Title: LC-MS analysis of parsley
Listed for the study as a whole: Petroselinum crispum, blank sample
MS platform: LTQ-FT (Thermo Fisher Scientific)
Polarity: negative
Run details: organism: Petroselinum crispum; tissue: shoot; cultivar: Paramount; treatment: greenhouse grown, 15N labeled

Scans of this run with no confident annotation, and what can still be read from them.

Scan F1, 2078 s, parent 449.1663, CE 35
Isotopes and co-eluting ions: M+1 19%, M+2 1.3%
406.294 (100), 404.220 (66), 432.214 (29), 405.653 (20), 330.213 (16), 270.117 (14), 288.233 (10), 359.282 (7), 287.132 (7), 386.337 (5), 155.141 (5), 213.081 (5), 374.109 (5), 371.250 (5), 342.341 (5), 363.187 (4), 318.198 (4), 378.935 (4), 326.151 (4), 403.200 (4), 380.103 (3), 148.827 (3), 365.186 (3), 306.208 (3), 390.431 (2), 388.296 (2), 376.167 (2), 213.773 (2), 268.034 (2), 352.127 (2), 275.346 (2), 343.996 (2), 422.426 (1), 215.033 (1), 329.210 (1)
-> Ion formula probably C19H29O12-. A better scan would help confirm this. Much of the strong signal is not assigned to this ion.

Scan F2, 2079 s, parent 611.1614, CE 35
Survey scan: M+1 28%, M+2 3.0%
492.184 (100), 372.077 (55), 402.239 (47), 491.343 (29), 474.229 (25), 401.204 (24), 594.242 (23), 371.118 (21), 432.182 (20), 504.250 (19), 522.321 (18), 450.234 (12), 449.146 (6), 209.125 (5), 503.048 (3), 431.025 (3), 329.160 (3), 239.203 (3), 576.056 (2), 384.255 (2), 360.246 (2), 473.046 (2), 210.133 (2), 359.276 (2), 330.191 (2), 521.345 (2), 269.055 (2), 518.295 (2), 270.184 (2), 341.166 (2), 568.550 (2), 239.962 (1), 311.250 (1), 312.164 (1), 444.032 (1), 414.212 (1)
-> Ion formula probably C27H31O16-. A better scan would help confirm this. Much of the strong signal is not assigned to this ion.

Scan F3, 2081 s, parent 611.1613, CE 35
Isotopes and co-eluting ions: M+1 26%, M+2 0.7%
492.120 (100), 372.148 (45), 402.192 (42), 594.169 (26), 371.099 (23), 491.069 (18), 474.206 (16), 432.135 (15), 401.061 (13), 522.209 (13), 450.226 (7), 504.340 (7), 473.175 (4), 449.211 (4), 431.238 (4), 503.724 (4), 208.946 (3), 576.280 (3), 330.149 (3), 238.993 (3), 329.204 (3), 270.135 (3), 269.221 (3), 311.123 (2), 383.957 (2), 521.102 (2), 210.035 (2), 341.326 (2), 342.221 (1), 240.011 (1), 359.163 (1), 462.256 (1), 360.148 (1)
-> Ion formula probably C27H31O16-. A better scan would help confirm this. Much of the strong signal is not assigned to this ion.

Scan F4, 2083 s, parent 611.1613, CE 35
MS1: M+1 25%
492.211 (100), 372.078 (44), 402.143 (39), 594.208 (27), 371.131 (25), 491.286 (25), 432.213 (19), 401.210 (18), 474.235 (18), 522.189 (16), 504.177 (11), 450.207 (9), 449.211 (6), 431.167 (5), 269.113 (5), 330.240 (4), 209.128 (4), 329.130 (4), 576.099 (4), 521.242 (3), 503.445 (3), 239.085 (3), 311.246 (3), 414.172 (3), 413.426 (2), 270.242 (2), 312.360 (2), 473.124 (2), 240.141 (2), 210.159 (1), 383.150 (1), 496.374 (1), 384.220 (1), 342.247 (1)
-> Ion formula probably C27H31O16-. A better scan would help confirm this. Much of the strong signal is not assigned to this ion.

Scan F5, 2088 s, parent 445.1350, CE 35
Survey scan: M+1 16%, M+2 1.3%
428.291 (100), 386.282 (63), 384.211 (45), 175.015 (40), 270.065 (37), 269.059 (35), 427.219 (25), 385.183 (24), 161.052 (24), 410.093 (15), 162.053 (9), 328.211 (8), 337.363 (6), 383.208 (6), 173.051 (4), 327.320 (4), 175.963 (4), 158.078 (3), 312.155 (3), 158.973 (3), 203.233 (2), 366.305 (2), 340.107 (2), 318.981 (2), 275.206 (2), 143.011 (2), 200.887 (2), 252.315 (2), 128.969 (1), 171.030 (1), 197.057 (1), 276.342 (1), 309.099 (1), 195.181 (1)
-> Ion formula probably C19H25O12-. A better scan would help confirm this. Much of the strong signal is not assigned to this ion.

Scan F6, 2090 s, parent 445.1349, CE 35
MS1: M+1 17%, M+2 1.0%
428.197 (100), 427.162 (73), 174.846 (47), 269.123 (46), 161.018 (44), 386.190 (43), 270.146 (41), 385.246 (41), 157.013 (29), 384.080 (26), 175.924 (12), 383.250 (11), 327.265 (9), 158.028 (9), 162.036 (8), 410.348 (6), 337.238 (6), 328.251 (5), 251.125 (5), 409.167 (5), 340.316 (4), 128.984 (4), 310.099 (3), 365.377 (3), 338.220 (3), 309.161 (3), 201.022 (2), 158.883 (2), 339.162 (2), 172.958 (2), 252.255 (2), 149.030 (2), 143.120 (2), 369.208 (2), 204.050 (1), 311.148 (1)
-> Ion formula probably C19H25O12-. A better scan would help confirm this. Much of the strong signal is not assigned to this ion.

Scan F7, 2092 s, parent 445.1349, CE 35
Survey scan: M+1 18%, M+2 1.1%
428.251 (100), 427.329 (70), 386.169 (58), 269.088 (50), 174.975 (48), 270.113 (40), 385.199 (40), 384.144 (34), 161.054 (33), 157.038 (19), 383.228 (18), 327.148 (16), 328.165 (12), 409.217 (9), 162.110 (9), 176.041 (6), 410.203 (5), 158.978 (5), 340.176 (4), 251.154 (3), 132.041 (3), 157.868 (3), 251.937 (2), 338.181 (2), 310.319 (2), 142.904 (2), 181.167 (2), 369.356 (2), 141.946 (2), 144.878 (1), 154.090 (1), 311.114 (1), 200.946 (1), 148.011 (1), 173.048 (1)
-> Ion formula probably C19H25O12-. A better scan would help confirm this. Much of the strong signal is not assigned to this ion.

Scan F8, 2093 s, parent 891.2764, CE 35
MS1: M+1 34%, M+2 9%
445.144 (100, C30H21O4-), 446.148 (79), 848.477 (8), 806.410 (7), 790.354 (6), 862.567 (6), 851.874 (5), 874.371 (4), 446.755 (4), 810.199 (4), 757.888 (4), 663.909 (4), 390.243 (2)
-> Ion formula probably C38H51O24-. A better scan would help confirm this. Estimated probability 0.84.

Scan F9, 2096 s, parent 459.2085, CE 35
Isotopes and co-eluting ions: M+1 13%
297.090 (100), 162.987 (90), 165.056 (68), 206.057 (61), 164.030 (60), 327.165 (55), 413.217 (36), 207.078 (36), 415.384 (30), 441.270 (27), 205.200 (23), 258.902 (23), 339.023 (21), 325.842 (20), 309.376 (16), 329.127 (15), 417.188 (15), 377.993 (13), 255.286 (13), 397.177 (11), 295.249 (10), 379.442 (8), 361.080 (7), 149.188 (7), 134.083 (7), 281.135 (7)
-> Mass differences fit C5H8O4 to 327.165. No formula scored well. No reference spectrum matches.

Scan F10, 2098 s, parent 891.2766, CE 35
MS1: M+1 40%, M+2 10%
447.236 (100), 446.176 (78, C27H26O6-•), 445.331 (77, C28H45O4-), 875.580 (5), 729.229 (4), 587.498 (3), 777.114 (3), 427.184 (3), 849.570 (3), 269.178 (2), 873.197 (2), 337.234 (2), 657.234 (1), 384.969 (1), 479.110 (1), 717.248 (1), 860.555 (1)
-> Ion formula probably C38H51O24-. A better scan would help confirm this. Estimated probability 0.84.

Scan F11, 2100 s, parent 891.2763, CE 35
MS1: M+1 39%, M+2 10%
445.338 (100), 447.240 (87, C25H35O7-), 446.283 (79, C30H38O3-•), 501.460 (8), 325.345 (5), 683.094 (4, C24H27O23-), 373.010 (4), 643.538 (4), 874.107 (3), 824.992 (3), 388.087 (2), 550.273 (2), 403.391 (2), 771.326 (2), 807.046 (1)
-> Ion formula probably C38H51O24-. A better scan would help confirm this. Estimated probability 0.84.

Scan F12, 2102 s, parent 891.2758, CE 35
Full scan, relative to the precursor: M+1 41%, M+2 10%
446.220 (100), 447.125 (93, C29H19O5-), 445.291 (84), 807.352 (18), 777.139 (8, C30H33O24- (C8H18 lost)), 768.150 (5), 875.273 (5), 667.359 (4), 631.089 (3), 646.143 (3), 397.123 (3), 521.437 (3), 649.086 (3), 873.309 (3), 745.538 (2), 361.013 (2), 731.618 (2), 661.180 (2), 719.192 (2), 717.248 (2), 669.708 (1), 447.757 (1)
-> Ion formula probably C38H51O24-. A better scan would help confirm this. Estimated probability 0.84.

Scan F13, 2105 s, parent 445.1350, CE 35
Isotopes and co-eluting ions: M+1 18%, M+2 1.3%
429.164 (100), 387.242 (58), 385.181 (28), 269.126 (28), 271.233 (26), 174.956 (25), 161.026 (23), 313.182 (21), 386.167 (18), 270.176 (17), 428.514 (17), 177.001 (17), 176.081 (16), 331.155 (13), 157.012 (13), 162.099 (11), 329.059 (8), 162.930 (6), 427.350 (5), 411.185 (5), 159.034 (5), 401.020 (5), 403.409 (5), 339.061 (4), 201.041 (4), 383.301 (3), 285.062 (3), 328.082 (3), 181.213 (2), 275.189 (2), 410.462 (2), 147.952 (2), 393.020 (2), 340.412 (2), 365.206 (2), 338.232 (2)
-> Ion formula probably C19H25O12-. A better scan would help confirm this. Much of the strong signal is not assigned to this ion.

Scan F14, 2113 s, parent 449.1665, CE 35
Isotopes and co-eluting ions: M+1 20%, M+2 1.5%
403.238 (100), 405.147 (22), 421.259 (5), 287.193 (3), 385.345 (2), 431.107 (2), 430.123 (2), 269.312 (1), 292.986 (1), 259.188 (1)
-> Ion formula probably C19H29O12-. A better scan would help confirm this. Much of the strong signal is not assigned to this ion.

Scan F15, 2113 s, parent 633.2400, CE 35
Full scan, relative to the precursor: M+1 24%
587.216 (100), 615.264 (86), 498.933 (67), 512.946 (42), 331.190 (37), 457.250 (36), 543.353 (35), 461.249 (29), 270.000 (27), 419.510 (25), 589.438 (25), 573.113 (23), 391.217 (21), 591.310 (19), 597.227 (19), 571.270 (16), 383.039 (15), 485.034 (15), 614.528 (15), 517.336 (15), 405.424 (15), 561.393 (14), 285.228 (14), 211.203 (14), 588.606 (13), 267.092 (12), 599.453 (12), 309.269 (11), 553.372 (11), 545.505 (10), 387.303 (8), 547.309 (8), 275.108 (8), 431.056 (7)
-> Ion formula probably C28H41O16-. A better scan would help confirm this. Much of the strong signal is not assigned to this ion.

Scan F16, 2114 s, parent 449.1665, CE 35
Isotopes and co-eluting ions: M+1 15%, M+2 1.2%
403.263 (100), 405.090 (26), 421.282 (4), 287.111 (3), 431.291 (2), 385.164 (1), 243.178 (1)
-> Ion formula probably C19H29O12-. A better scan would help confirm this. Much of the strong signal is not assigned to this ion.
